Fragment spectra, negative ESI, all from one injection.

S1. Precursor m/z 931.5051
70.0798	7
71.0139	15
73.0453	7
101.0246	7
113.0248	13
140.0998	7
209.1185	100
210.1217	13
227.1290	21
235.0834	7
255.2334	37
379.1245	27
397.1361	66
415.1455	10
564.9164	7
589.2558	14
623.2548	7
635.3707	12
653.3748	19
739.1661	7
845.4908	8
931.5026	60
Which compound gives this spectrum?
By mass alone: 113.0248 C5H5O3-, 101.0246 C4H5O3-, 71.0139 C3H3O2-. CE 27.5.

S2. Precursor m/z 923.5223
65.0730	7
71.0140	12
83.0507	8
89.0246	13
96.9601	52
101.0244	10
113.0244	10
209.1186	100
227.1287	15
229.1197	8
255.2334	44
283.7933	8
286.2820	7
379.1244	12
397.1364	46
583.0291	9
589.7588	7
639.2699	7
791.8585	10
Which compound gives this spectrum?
By mass alone: 113.0244 C5H5O3-, 101.0244 C4H5O3-, 89.0246 C3H5O3-, 83.0507 C5H7O-, 71.0140 C3H3O2-. CE 27.5.

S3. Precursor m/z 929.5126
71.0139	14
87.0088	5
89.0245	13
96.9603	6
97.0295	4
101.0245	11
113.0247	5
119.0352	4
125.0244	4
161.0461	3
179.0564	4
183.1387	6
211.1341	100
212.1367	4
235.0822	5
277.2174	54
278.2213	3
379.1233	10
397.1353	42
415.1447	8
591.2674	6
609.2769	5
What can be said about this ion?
By mass alone: 101.0245 C4H5O3-, 89.0245 C3H5O3-, 71.0139 C3H3O2-. CE 27.5.

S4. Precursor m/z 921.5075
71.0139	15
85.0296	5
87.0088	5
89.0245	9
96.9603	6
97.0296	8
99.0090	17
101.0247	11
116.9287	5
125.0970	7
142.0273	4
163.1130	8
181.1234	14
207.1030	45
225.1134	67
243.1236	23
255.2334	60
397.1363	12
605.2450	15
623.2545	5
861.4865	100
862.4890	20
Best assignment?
Best ion formula, uncertain: C45H77O19-. CE 27.5.
Assigned peaks: m/z 861.4865 C43H73O17- (loss of C2H4O2) | m/z 605.2450 C27H41O15- | m/z 397.1363 C15H25O12- | m/z 255.2334 C16H31O2- | m/z 243.1236 C12H19O5- | m/z 225.1134 C12H17O4- | m/z 207.1030 C12H15O3- | m/z 181.1234 C11H17O2- | m/z 163.1130 C11H15O- | m/z 125.0970 C8H13O- | m/z 101.0247 C4H5O3- | m/z 99.0090 C4H3O3- | m/z 97.0296 C5H5O2- | m/z 89.0245 C3H5O3- | m/z 87.0088 C3H3O3- | m/z 85.0296 C4H5O2- | m/z 71.0139 C3H3O2-

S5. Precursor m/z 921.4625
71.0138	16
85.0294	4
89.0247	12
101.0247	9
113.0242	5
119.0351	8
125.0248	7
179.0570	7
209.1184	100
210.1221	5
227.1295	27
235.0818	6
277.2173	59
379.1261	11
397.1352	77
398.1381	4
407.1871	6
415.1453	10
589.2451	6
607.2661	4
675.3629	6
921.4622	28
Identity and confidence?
By mass alone: 125.0248 C6H5O3-, 119.0351 C4H7O4-, 101.0247 C4H5O3-, 89.0247 C3H5O3-, 71.0138 C3H3O2-. CE 27.5.

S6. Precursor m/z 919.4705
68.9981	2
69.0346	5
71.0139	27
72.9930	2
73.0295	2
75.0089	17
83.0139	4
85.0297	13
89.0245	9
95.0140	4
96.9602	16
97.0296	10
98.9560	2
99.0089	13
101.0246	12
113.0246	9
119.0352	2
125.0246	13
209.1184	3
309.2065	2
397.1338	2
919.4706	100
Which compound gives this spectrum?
Best ion formula, uncertain: C48H71O17-. CE 27.5.
Assigned peaks: m/z 919.4706 C48H71O17- (precursor) | m/z 209.1184 C12H17O3- | m/z 125.0246 C6H5O3- | m/z 119.0352 C4H7O4- | m/z 113.0246 C5H5O3- | m/z 101.0246 C4H5O3- | m/z 99.0089 C4H3O3- | m/z 97.0296 C5H5O2- | m/z 95.0140 C5H3O2- | m/z 89.0245 C3H5O3- | m/z 85.0297 C4H5O2- | m/z 83.0139 C4H3O2- | m/z 75.0089 C2H3O3- | m/z 73.0295 C3H5O2- | m/z 72.9930 C2HO3- | m/z 71.0139 C3H3O2- | m/z 69.0346 C4H5O- | m/z 68.9981 C3HO2-

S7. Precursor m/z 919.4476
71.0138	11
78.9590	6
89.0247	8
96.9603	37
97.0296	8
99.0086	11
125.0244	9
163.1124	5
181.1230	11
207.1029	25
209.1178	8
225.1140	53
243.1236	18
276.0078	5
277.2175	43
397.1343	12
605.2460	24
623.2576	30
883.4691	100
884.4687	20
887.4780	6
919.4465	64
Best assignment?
By mass alone: 125.0244 C6H5O3-, 99.0086 C4H3O3-, 97.0296 C5H5O2-, 89.0247 C3H5O3-, 71.0138 C3H3O2-. CE 27.5.

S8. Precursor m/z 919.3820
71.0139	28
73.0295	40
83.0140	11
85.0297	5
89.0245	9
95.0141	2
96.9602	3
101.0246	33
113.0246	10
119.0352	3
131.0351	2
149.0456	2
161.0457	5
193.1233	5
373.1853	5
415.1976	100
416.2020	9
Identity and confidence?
Best ion formula, uncertain: C42H63O22-. CE 27.5.
Assigned peaks: m/z 415.1976 C20H31O9- | m/z 193.1233 C12H17O2- | m/z 161.0457 C6H9O5- | m/z 113.0246 C5H5O3- | m/z 101.0246 C4H5O3- | m/z 89.0245 C3H5O3- | m/z 85.0297 C4H5O2- | m/z 83.0140 C4H3O2- | m/z 73.0295 C3H5O2- | m/z 71.0139 C3H3O2-

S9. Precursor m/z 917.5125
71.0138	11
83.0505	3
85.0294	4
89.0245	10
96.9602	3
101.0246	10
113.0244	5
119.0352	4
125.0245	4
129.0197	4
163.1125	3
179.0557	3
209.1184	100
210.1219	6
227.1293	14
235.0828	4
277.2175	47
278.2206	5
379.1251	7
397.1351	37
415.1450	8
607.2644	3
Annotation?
By mass alone: 113.0244 C5H5O3-, 101.0246 C4H5O3-, 89.0245 C3H5O3-, 71.0138 C3H3O2-. CE 27.5.

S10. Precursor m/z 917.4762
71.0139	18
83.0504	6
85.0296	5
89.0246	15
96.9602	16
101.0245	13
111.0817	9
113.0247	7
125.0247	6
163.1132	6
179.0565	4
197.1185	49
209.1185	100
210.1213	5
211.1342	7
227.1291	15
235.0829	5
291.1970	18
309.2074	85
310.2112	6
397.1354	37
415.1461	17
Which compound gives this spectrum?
Best ion formula, uncertain: C45H73O19-. CE 27.5.
Assigned peaks: m/z 415.1461 C15H27O13- | m/z 397.1354 C15H25O12- | m/z 309.2074 C18H29O4- | m/z 291.1970 C18H27O3- | m/z 235.0829 C9H15O7- | m/z 227.1291 C12H19O4- | m/z 211.1342 C12H19O3- | m/z 209.1185 C12H17O3- | m/z 197.1185 C11H17O3- | m/z 179.0565 C6H11O6- | m/z 163.1132 C11H15O- | m/z 125.0247 C6H5O3- | m/z 113.0247 C5H5O3- | m/z 111.0817 C7H11O- | m/z 101.0245 C4H5O3- | m/z 89.0246 C3H5O3- | m/z 85.0296 C4H5O2- | m/z 83.0504 C5H7O- | m/z 71.0139 C3H3O2-

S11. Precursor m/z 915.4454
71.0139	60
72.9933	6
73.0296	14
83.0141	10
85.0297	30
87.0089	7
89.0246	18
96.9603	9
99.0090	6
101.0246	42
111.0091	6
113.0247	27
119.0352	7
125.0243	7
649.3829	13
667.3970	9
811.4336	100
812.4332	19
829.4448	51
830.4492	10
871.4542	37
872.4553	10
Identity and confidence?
Mass differences fit C3H2O3 to 829.4448. By mass alone: 125.0243 C6H5O3-, 119.0352 C4H7O4-, 113.0247 C5H5O3-, 111.0091 C5H3O3-, 101.0246 C4H5O3-, 99.0090 C4H3O3-, 89.0246 C3H5O3-, 87.0089 C3H3O3-, 85.0297 C4H5O2-, 83.0141 C4H3O2-, 73.0296 C3H5O2-, 72.9933 C2HO3-, 71.0139 C3H3O2-. Possible markers: 113.0247 (hexuronic acid or hexose fragment), 89.0246 (lactate). CE 27.5.

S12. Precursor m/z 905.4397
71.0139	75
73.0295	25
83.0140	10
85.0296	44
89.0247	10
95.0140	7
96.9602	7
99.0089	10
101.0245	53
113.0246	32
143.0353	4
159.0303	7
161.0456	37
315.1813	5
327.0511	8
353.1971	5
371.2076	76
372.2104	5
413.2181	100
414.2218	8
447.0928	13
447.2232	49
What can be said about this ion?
Best ion formula, uncertain: C43H69O20-. CE 27.5.
Assigned peaks: m/z 447.2232 C21H35O10- | m/z 447.0928 C21H19O11- | m/z 413.2181 C21H33O8- | m/z 371.2076 C19H31O7- | m/z 353.1971 C19H29O6- | m/z 327.0511 C17H11O7- | m/z 315.1813 C16H27O6- | m/z 161.0456 C6H9O5- | m/z 159.0303 C6H7O5- | m/z 143.0353 C6H7O4- | m/z 113.0246 C5H5O3- | m/z 101.0245 C4H5O3- | m/z 99.0089 C4H3O3- | m/z 95.0140 C5H3O2- | m/z 89.0247 C3H5O3- | m/z 85.0296 C4H5O2- | m/z 83.0140 C4H3O2- | m/z 73.0295 C3H5O2- | m/z 71.0139 C3H3O2-

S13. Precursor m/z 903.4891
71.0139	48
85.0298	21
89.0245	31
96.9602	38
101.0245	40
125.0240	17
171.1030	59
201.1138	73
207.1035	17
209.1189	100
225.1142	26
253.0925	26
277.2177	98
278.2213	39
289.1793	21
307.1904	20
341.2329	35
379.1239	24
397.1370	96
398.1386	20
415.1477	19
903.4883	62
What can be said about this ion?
By mass alone: 171.1030 C9H15O3-, 101.0245 C4H5O3-, 89.0245 C3H5O3-, 85.0298 C4H5O2-, 71.0139 C3H3O2-. Possible markers: 89.0245 (lactate). CE 27.5.

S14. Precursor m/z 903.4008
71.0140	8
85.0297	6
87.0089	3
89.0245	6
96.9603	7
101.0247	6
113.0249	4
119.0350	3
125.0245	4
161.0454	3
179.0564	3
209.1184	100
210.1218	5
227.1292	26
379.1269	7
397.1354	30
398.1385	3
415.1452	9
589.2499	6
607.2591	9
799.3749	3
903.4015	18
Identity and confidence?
By mass alone: 101.0247 C4H5O3-, 89.0245 C3H5O3-, 85.0297 C4H5O2-, 71.0140 C3H3O2-. CE 27.5.

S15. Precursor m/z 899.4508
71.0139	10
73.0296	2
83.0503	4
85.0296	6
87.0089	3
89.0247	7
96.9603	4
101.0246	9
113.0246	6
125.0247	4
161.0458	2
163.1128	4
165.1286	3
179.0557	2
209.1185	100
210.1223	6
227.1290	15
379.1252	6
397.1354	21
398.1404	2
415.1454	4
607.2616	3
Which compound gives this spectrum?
By mass alone: 113.0246 C5H5O3-, 101.0246 C4H5O3-, 89.0247 C3H5O3-, 85.0296 C4H5O2-, 71.0139 C3H3O2-. CE 27.5.

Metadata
Organism listed for the study: Rhynchosia volubilis
Instrument: Q Exactive
Project: Reference metabolome of Rhynchosia volubilis, several tissues, redundant spectra removed
